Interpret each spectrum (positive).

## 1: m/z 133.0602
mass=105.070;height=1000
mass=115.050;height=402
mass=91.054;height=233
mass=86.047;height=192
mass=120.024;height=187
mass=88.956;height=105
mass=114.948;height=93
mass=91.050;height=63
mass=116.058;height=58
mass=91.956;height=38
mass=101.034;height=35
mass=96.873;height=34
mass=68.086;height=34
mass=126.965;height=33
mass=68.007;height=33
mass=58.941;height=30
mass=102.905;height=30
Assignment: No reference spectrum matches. No confident formula. Mass differences fit H2O to 115.050. Elutes at 289 s.

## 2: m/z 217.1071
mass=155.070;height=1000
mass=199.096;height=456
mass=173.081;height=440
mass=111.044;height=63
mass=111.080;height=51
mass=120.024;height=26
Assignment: Ion formula probably C10H17O5+. The call may need more than this one scan. Estimated probability 0.83. Elutes at 186 s.
Possible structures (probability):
Lactone G (AA-DEG), O=C1CCCCC(=O)OCCOCCO1 as [M+H]+: 0.27
bis(2-hydroxyethyl) hexanedioate, O=C(CCCCC(=O)OCCO)OCCO as [M+H-H2O]+: 0.07
6-[2-(2-hydroxyethoxy)ethoxy]-6-oxohexanoic acid, O=C(O)CCCCC(=O)OCCOCCO as [M+H-H2O]+: 0.07
other: 0.59
Peak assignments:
111.044 C6H7O2+
111.080 C7H11O+
155.070 C8H11O3+
173.081 C8H13O4+
199.096 C10H15O4+

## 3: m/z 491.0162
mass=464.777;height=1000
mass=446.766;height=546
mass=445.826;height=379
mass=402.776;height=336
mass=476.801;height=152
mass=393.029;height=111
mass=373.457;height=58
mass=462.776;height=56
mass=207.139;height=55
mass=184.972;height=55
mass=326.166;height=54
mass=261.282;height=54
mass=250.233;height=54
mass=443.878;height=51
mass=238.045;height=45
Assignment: Likely inorganic or metal-containing ion. Estimated probability 0.80. Elutes at 379 s.

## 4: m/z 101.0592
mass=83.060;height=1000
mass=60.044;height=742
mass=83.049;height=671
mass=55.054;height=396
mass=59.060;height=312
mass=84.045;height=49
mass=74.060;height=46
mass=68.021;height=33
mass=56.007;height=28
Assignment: C5H9O2+; most likely C5H8O2 as [M+H]+. No structure assigned. Some main peaks are unassigned, so the spectrum may be mixed. Elutes at 292 s.

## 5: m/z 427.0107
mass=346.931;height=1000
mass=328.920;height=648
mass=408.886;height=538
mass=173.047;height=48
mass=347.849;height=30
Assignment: Likely inorganic or metal-containing ion. Estimated probability 0.80. Elutes at 390 s.

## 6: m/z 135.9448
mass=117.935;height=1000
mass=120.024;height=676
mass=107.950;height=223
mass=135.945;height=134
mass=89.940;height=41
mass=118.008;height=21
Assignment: Likely inorganic or metal-containing ion. Estimated probability 0.80. Elutes at 325 s.

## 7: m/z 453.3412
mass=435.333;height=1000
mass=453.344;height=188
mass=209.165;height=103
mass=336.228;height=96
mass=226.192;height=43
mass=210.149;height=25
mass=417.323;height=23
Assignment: Tentatively O=C1CCCCC(=O)NCCCCCCNC(=O)CCCCC(=O)NCCCCCCN1 (C24H44N4O4, [M+H]+). Estimated probability 0.64. Elutes at 344 s.
Possible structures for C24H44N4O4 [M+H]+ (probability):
O=C1CCCCC(=O)NCCCCCCNC(=O)CCCCC(=O)NCCCCCCN1: 0.64
O=C1CCCCCNC(=O)CCCCCNC(=O)CCCCCNC(=O)CCCCCN1: 0.08
other: 0.28
Peak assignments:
209.165 C12H21N2O+
226.192 C12H24N3O+
336.228 C18H30N3O3+
435.333 C24H43N4O3+
453.344 C24H45N4O4+ (precursor)

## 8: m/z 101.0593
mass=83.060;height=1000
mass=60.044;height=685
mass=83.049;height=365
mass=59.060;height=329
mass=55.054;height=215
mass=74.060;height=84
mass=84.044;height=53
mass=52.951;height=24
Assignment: C5H9O2+; most likely C5H8O2 as [M+H]+. No structure assigned. Some main peaks are unassigned, so the spectrum may be mixed. Elutes at 220 s.

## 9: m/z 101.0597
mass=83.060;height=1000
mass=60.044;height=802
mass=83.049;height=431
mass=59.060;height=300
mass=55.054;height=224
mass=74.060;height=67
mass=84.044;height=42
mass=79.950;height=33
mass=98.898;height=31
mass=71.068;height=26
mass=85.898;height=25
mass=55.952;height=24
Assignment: C5H9O2+; most likely C5H8O2 as [M+H]+. No structure assigned. Some main peaks are unassigned, so the spectrum may be mixed. Elutes at 182 s.

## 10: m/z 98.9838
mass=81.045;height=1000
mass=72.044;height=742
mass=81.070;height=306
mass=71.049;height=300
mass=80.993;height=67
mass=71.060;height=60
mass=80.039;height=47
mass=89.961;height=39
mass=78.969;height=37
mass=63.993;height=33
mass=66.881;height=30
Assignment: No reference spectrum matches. No confident formula. Elutes at 301 s.

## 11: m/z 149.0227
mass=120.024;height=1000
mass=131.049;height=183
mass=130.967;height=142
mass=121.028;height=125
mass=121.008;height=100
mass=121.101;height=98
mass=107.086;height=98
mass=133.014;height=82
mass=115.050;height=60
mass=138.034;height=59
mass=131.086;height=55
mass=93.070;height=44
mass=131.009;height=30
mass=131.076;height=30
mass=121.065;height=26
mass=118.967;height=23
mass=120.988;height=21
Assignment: Ion formula probably C8H5O3+. The call may need more than this one scan. Some main peaks are unassigned, so the spectrum may be mixed. Elutes at 332 s.

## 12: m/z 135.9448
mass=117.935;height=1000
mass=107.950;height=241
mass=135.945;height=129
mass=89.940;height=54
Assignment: Likely inorganic or metal-containing ion. Estimated probability 0.80. Elutes at 294 s.

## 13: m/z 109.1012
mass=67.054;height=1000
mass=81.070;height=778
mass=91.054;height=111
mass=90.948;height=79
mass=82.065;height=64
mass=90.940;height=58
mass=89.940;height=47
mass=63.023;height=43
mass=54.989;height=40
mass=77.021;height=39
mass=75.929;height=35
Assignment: Ion formula probably C8H13+. The call may need more than this one scan. Estimated probability 0.75. Elutes at 184 s.
Peak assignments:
67.054 C5H7+
81.070 C6H9+

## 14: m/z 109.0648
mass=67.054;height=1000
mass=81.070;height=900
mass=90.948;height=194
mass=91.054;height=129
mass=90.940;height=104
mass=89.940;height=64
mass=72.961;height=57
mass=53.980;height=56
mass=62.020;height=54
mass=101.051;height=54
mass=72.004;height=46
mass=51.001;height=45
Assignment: Ion formula probably C7H9O+. The call may need more than this one scan. Estimated probability 0.74. Elutes at 168 s.
Peak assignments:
67.054 C5H7+
81.070 C6H9+
91.054 C7H7+

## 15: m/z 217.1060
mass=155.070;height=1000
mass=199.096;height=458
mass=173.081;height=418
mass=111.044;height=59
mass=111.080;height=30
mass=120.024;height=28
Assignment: Ion formula probably C10H17O5+. The call may need more than this one scan. Estimated probability 0.70. Elutes at 341 s.
Possible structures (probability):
bis(2-hydroxyethyl) hexanedioate, O=C(CCCCC(=O)OCCO)OCCO as [M+H-H2O]+: 0.09
Lactone G (AA-DEG), O=C1CCCCC(=O)OCCOCCO1 as [M+H]+: 0.09
6-[2-(2-hydroxyethoxy)ethoxy]-6-oxohexanoic acid, O=C(O)CCCCC(=O)OCCOCCO as [M+H-H2O]+: 0.06
other: 0.76
Peak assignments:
111.044 C6H7O2+
155.070 C8H11O3+
173.081 C8H13O4+
199.096 C10H15O4+

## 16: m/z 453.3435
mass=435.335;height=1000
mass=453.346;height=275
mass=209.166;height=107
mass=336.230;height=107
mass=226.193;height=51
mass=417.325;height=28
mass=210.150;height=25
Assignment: Tentatively O=C1CCCCC(=O)NCCCCCCNC(=O)CCCCC(=O)NCCCCCCN1 (C24H44N4O4, [M+H]+). Class: Lactams. Estimated probability 0.64. Elutes at 365 s.
Possible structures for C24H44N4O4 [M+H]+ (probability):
O=C1CCCCC(=O)NCCCCCCNC(=O)CCCCC(=O)NCCCCCCN1: 0.64
O=C1CCCCCNC(=O)CCCCCNC(=O)CCCCCNC(=O)CCCCCN1: 0.08
other: 0.28
Peak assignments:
209.166 C12H21N2O+
435.335 C24H43N4O3+
453.346 C24H45N4O4+ (precursor)

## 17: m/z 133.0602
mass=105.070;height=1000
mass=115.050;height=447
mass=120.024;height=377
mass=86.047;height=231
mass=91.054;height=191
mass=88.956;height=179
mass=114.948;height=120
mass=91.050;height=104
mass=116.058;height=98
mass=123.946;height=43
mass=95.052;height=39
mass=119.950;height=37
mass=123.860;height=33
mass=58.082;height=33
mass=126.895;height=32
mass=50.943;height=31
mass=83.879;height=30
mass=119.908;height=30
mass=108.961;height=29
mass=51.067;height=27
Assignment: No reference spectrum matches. No confident formula. Mass differences fit H2O to 115.050, C2H2O to 91.050. Small ions: 115.050 C4H7N2O2+. Elutes at 232 s.

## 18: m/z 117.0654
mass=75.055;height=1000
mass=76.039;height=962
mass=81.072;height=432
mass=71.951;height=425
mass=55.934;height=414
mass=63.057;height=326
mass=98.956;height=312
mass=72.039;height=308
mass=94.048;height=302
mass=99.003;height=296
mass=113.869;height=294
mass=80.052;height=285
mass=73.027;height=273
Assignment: Ion formula C4H9N2O2+; adduct and structure open. Some main peaks are unassigned, so the spectrum may be mixed. Elutes at 312 s.

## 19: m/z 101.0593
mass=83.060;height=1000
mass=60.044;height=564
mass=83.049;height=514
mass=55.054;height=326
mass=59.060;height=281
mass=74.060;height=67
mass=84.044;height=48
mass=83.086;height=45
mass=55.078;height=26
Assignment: C5H9O2+; most likely C5H8O2 as [M+H]+. No structure assigned. Some main peaks are unassigned, so the spectrum may be mixed. Elutes at 255 s.

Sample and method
Source given for the study: environmental samples
MS platform: LTQ Orbitrap Velos Pro
Study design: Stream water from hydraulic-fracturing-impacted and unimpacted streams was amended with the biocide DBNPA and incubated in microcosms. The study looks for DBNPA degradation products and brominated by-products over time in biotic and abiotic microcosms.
Time: day 14
Setting: Alex Branch stream
Treatment: DBNPA biocide
Microcosm type: biotic
Material: stream water
Health: hydraulic fracturing impacted
Study: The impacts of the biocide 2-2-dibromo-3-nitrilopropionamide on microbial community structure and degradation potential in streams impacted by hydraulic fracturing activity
